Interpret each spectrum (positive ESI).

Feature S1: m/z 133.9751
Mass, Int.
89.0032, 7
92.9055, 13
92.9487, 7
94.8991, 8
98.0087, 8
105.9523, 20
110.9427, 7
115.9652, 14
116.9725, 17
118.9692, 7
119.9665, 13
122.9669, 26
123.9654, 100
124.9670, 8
Likely inorganic or metal-containing ion. Retention time: 13.2 min.

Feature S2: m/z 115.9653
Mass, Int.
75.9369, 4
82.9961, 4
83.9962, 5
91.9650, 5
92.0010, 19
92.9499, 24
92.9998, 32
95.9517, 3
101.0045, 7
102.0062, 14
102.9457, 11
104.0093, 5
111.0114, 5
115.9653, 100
Likely inorganic or metal-containing ion. A better scan would help confirm this. Retention time: 13.2 min.

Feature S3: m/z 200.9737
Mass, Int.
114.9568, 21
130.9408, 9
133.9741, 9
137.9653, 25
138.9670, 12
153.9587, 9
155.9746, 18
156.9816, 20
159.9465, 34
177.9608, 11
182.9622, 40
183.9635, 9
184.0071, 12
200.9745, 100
Likely inorganic or metal-containing ion. Retention time: 13.2 min.

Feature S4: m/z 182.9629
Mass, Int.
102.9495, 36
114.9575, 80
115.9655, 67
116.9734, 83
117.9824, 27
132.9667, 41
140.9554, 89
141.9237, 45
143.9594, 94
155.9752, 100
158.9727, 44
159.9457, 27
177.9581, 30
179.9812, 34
Likely inorganic or metal-containing ion. Retention time: 13.2 min.

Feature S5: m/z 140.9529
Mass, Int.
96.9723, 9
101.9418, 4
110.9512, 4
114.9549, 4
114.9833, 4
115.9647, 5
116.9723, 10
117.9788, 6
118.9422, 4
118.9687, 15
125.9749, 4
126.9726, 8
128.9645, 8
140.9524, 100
Likely inorganic or metal-containing ion. Retention time: 13.3 min.

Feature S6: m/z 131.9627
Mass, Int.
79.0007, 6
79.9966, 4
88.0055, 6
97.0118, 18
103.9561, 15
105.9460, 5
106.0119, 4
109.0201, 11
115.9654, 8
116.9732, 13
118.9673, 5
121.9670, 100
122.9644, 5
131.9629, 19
Likely inorganic or metal-containing ion. A better scan would help confirm this. Retention time: 13.3 min.

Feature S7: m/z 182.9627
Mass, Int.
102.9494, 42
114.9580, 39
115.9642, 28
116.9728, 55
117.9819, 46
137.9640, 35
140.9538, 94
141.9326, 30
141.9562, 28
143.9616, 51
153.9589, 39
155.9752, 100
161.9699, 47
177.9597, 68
Likely inorganic or metal-containing ion. A better scan would help confirm this. Retention time: 13.3 min.

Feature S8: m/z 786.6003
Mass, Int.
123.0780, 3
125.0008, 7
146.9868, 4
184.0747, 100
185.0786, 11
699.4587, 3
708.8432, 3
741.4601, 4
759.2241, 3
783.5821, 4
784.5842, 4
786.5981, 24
Ion formula C44H85NO8P+; adduct and structure open. Likely class: Glycerophospholipids. A better scan would help confirm this. Retention time: 13.3 min.
Peaks:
786.5981 = precursor
184.0747 = C5H15NO4P+
125.0008 = C2H6O4P+

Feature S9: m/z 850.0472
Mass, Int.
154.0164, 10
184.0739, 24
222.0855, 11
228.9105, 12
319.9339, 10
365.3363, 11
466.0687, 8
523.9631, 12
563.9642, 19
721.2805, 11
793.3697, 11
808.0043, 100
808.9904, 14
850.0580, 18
Neutral losses: C3H6 to 808.0043. Retention time: 13.3 min.

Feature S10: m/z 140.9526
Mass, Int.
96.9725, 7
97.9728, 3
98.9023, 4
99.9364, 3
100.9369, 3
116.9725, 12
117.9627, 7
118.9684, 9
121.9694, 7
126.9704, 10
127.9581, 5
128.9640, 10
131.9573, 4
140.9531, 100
Likely inorganic or metal-containing ion. Retention time: 13.3 min.

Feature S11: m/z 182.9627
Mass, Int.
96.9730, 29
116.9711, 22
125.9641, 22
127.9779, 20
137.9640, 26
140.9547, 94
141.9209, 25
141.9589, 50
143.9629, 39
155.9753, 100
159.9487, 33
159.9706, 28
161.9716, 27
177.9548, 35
Likely inorganic or metal-containing ion. Retention time: 13.3 min.

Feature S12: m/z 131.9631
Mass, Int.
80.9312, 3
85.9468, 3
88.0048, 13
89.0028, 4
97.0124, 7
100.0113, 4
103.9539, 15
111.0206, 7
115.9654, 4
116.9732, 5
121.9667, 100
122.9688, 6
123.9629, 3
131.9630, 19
Likely inorganic or metal-containing ion. Retention time: 13.3 min.

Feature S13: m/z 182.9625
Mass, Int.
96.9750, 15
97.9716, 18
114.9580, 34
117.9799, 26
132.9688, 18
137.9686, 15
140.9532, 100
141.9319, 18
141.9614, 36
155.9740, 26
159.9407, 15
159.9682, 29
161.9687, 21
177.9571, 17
Likely inorganic or metal-containing ion. Retention time: 13.3 min.

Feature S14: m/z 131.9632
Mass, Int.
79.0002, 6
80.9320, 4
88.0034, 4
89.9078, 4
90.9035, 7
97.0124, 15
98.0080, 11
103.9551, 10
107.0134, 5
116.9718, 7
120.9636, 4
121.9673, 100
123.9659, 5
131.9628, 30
Likely inorganic or metal-containing ion. Retention time: 13.3 min.

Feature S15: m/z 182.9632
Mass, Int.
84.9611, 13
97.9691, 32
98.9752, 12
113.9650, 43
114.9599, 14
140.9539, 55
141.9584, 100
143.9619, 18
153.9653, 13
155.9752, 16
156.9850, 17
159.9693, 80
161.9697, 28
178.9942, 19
Likely inorganic or metal-containing ion. Retention time: 13.3 min.

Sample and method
MS platform: maXis 4G
This injection: run type: blank
Dataset: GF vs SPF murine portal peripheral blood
